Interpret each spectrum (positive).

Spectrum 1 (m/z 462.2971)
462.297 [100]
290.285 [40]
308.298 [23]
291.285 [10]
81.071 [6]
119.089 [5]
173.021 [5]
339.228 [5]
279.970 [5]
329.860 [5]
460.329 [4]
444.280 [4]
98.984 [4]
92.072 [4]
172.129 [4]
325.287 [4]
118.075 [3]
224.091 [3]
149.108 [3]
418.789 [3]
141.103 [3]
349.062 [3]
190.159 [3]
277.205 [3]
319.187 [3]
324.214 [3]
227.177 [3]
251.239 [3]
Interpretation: Best ion formula, uncertain: C23H45NO6P+. Retention time: 7.5 min.

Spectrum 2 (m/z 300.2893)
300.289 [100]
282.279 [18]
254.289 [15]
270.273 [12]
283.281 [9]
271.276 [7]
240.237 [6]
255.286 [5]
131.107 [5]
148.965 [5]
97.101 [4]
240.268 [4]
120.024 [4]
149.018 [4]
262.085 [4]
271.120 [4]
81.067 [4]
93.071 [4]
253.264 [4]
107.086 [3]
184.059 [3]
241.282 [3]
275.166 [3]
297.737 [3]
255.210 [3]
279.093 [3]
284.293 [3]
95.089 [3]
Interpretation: Composition C18H38NO2+; not identified further. Retention time: 7.6 min.

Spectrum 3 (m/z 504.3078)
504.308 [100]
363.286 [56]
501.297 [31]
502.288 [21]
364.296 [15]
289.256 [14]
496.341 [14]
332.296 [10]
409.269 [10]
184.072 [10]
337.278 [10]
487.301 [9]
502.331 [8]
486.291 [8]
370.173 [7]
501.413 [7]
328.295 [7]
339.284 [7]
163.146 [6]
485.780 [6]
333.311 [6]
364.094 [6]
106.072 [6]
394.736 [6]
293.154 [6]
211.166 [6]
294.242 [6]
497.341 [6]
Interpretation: Composition C25H47NO7P+; not identified further. A better scan would help confirm this. Retention time: 7.6 min.

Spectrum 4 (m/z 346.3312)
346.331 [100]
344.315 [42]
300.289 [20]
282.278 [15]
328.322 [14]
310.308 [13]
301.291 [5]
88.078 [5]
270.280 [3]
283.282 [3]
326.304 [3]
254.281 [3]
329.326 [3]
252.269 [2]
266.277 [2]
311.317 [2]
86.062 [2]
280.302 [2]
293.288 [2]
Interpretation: C20H44NO3+; most likely C20H43NO3 as [M+H]+. No structure assigned. Retention time: 7.7 min.

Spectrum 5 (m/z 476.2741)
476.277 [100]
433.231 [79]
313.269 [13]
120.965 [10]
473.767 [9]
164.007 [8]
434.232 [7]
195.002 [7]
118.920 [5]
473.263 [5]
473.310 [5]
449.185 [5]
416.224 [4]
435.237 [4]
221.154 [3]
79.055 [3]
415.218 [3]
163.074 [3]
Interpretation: Likely the lipid LPE 16:0 (C21H44NO7P, [M+Na]+). Estimated probability 0.75. Retention time: 7.6 min.

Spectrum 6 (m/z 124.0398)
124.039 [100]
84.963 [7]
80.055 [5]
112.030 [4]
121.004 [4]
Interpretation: Composition C6H6NO2+; not identified further. A better scan would help confirm this. Retention time: 7.7 min.

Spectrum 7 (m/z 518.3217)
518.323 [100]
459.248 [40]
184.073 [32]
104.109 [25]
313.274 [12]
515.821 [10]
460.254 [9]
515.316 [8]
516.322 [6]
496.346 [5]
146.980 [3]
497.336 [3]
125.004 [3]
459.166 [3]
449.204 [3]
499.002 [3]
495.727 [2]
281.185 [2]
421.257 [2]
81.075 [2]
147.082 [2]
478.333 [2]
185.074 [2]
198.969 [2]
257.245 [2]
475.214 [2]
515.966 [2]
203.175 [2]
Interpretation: Likely the lipid LPC 16:0 (C24H50NO7P, [M+Na]+). Estimated probability 0.79. Retention time: 7.7 min.

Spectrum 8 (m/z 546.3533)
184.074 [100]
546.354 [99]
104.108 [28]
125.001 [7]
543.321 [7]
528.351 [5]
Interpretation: Tentatively the lipid LPC 20:3 (C28H52NO7P, [M+H]+). A better scan would help confirm this. Estimated probability 0.69. Retention time: 7.7 min.

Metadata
Species: Mus musculus
MS platform: maXis
Study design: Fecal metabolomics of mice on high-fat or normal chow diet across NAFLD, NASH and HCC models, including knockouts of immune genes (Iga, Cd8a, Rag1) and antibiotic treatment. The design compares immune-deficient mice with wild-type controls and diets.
Strain: C57Bl/6
Antibiotics: none
Extract: ethanol-water (9:1)
Material: feces
Treatment: high-fat diet
Time: 6 months
Genotype: Iga knockout
Health: T1d, NASH driven HCC, no IgA
Method: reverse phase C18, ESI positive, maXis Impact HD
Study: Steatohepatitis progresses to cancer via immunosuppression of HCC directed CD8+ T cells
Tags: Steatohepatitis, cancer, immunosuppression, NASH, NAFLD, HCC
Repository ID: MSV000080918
